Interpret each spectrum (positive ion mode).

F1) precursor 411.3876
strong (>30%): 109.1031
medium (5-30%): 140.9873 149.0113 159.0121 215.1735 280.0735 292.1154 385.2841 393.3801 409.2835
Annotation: Best ion formula, uncertain: C26H51O3+. This scan alone may not settle the call. Much of the strong signal is not assigned to this ion. Eluted at 9.1 min.

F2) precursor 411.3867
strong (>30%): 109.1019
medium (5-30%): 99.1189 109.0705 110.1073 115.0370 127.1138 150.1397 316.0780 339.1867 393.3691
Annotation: Best ion formula, uncertain: C26H51O3+. This scan alone may not settle the call. Eluted at 9.1 min.
Assigned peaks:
  99.1189: C7H15+
  109.1019: C8H13+
  127.1138: C8H15O+

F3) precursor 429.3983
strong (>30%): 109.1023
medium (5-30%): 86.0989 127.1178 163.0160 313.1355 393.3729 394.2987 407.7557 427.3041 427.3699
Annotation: Composition C26H53O4+; not identified further. This scan alone may not settle the call. Eluted at 9.1 min.
Assigned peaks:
  109.1023: C8H13+
  393.3729: C26H49O2+

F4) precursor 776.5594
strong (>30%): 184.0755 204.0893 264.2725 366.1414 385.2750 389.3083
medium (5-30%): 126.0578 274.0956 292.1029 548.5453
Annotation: Best ion formula, uncertain: C45H79NO7P+. This scan alone may not settle the call. Eluted at 9.2 min.
Assigned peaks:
  264.2725: C18H34N+
  389.3083: C25H41O3+
  548.5453: C36H70NO2+

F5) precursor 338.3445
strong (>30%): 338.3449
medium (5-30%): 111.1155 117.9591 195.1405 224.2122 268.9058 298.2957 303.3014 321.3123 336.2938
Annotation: Best ion formula, uncertain: C22H44NO+. This scan alone may not settle the call. Eluted at 9.1 min.

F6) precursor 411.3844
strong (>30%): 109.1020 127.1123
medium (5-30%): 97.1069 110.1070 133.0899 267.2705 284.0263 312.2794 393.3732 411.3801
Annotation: Best ion formula, uncertain: C26H51O3+. Eluted at 9.1 min.
Assigned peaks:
  109.1020: C8H13+
  127.1123: C8H15O+
  267.2705: C18H35O+
  393.3732: C26H49O2+

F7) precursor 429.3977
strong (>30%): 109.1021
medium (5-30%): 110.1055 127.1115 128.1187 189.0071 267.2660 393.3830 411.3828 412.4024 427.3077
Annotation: Composition C26H53O4+; not identified further. This scan alone may not settle the call. Eluted at 9.1 min.
Assigned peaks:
  109.1021: C8H13+
  127.1115: C8H15O+
  411.3828: C26H51O3+

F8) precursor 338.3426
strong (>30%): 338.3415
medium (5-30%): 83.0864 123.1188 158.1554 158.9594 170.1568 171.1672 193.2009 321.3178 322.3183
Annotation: Best ion formula, uncertain: C22H44NO+. Eluted at 9.1 min.

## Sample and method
Mass spectrometer: maXis
Run type: pooled QC
Data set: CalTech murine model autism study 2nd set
